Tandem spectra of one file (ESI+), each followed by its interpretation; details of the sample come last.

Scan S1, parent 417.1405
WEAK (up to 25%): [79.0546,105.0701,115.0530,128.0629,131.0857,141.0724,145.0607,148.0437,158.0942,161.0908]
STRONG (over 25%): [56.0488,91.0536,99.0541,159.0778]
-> By mass alone: 131.0857 C10H11+, 105.0701 C8H9+, 79.0546 C6H7+, 56.0488 C3H6N+. It comes off at 52 s.

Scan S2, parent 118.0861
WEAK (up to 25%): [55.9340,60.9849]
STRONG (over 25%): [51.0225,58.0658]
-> Ion formula probably C5H12NO2+. Estimated probability 0.86. It comes off at 36 s.
Peak assignments: 58.0658 C3H8N+; 51.0225 C4H3+

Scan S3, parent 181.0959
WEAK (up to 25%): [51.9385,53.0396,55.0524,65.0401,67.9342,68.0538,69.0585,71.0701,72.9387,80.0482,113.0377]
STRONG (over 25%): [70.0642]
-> Ion formula probably C9H13N2O2+. Estimated probability 0.81. It comes off at 34 s.
Peak assignments: 80.0482 C5H6N+; 70.0642 C4H8N+; 53.0396 C4H5+

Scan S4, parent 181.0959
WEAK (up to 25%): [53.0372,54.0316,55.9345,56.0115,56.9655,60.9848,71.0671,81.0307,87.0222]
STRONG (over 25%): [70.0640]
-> The ion is C9H13N2O2+. This scan alone may not settle the call. Estimated probability 0.98. It comes off at 33 s.
Peak assignments: 70.0640 C4H8N+; 56.0115 C2H2NO+; 53.0372 C4H5+

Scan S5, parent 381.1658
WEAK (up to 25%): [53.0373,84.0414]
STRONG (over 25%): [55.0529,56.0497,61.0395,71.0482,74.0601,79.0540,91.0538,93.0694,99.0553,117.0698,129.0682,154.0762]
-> By mass alone: 117.0698 C9H9+, 99.0553 C4H7N2O+, 79.0540 C6H7+, 74.0601 C3H8NO+, 56.0497 C3H6N+, 55.0529 C4H7+. Formula candidates: C19H21N6O3+ 0.12. It comes off at 59 s.

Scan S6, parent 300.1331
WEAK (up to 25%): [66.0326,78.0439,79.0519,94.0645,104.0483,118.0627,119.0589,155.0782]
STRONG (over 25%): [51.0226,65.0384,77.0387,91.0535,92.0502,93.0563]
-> Likely formula C16H17N3O3 ([M+H]+, ion C16H18N3O3+). Estimated probability 0.75. It comes off at 55 s.
Peak assignments: 119.0589 C7H7N2+; 104.0483 C7H6N+; 94.0645 C6H8N+; 92.0502 C6H6N+; 91.0535 C7H7+; 77.0387 C6H5+; 66.0326 C4H4N+; 65.0384 C5H5+; 51.0226 C4H3+

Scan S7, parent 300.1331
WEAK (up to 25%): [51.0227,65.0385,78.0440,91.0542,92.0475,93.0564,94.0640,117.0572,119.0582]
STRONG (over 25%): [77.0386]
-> Likely formula C16H17N3O3 ([M+H]+, ion C16H18N3O3+). Estimated probability 0.78. It comes off at 47 s.
Peak assignments: 94.0640 C6H8N+; 91.0542 C7H7+; 77.0386 C6H5+; 65.0385 C5H5+; 51.0227 C4H3+

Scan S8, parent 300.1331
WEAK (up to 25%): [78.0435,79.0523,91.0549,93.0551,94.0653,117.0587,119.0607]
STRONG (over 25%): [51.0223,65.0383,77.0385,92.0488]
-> Likely formula C16H17N3O3 ([M+H]+, ion C16H18N3O3+). Estimated probability 0.76. It comes off at 54 s.
Peak assignments: 119.0607 C7H7N2+; 94.0653 C6H8N+; 92.0488 C6H6N+; 91.0549 C7H7+; 79.0523 C6H7+; 77.0385 C6H5+; 65.0383 C5H5+; 51.0223 C4H3+

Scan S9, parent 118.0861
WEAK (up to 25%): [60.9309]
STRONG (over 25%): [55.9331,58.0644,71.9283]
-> The ion is C5H12NO2+. Some main peaks are unassigned, so the spectrum may be mixed. It comes off at 16 s.

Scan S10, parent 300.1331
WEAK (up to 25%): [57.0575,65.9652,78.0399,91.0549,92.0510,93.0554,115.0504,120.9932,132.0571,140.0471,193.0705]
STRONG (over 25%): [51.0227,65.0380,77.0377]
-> Likely formula C16H17N3O3 ([M+H]+, ion C16H18N3O3+). Estimated probability 0.74. It comes off at 56 s.
Peak assignments: 115.0504 C4H7N2O2+; 93.0554 C3H9O3+; 91.0549 C7H7+; 77.0377 C6H5+; 65.0380 C5H5+; 51.0227 C4H3+

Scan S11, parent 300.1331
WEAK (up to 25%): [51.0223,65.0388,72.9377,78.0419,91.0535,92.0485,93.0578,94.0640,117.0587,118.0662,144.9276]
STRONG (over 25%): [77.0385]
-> Likely formula C16H17N3O3 ([M+H]+, ion C16H18N3O3+). Estimated probability 0.77. It comes off at 48 s.
Peak assignments: 118.0662 C8H8N+; 92.0485 C6H6N+; 91.0535 C7H7+; 77.0385 C6H5+; 65.0388 C5H5+; 51.0223 C4H3+

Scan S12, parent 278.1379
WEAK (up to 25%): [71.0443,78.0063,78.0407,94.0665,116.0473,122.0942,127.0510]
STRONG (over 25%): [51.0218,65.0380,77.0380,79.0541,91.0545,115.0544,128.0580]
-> Ion formula probably C15H20NO4+. Estimated probability 0.60. It comes off at 50 s.
Peak assignments: 115.0544 C9H7+; 94.0665 C6H8N+; 91.0545 C7H7+; 79.0541 C6H7+; 77.0380 C6H5+; 65.0380 C5H5+; 51.0218 C4H3+

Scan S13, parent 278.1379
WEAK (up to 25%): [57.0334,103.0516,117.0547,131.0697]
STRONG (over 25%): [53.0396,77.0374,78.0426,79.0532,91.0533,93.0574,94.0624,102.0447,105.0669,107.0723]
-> [M+H]+ of C15H19NO4, probably 4-(Diglycidylamino)phenyl glycidyl ether, c1cc(N(CC2CO2)CC2CO2)ccc1OCC1CO1. Estimated probability 0.74. It comes off at 51 s.
Chance of each structure for C15H19NO4 [M+H]+: 4-(Diglycidylamino)phenyl glycidyl ether, c1cc(N(CC2CO2)CC2CO2)ccc1OCC1CO1: 74%; m-(2,3-epoxypropoxy)-N,N-bis(2,3-epoxypropyl)aniline, c1cc(OCC2CO2)cc(N(CC2CO2)CC2CO2)c1: 10%; something else: 16%
Peak assignments: 131.0697 C6H11O3+; 117.0547 C5H9O3+; 91.0533 C7H7+; 79.0532 C6H7+; 77.0374 C6H5+ phenyl; 57.0334 C3H5O+; 53.0396 C4H5+

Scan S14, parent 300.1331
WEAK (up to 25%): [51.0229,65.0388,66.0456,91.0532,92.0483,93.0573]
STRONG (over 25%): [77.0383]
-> Likely formula C16H17N3O3 ([M+H]+, ion C16H18N3O3+). Estimated probability 0.78. It comes off at 45 s.
Peak assignments: 92.0483 C6H6N+; 91.0532 C7H7+; 77.0383 C6H5+; 65.0388 C5H5+; 51.0229 C4H3+

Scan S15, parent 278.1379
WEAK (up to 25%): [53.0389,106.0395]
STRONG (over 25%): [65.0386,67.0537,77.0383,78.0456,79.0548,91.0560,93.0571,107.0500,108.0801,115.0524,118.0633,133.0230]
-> Tentatively 4-(Diglycidylamino)phenyl glycidyl ether, c1cc(N(CC2CO2)CC2CO2)ccc1OCC1CO1 (C15H19NO4, [M+H]+). Estimated probability 0.50. It comes off at 50 s.
Chance of each structure for C15H19NO4 [M+H]+: 4-(Diglycidylamino)phenyl glycidyl ether, c1cc(N(CC2CO2)CC2CO2)ccc1OCC1CO1: 50%; m-(2,3-epoxypropoxy)-N,N-bis(2,3-epoxypropyl)aniline, c1cc(OCC2CO2)cc(N(CC2CO2)CC2CO2)c1: 8%; Obscurolide A3, CC(O)C=CC1OC(=O)CC1Nc1ccc(CO)cc1: 4%; something else: 38%
Peak assignments: 118.0633 C8H8N+; 115.0524 C9H7+; 108.0801 C7H10N+; 107.0500 C7H7O+; 79.0548 C6H7+; 77.0383 C6H5+; 67.0537 C5H7+; 65.0386 C5H5+; 53.0389 C4H5+

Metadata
Source: Antarctic bacteria
Instrument: Agilent QTOF
Medium: ES
Data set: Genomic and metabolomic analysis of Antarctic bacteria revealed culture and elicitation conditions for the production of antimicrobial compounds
Keywords: Metabolome, Antarctic, Bacteria
Repository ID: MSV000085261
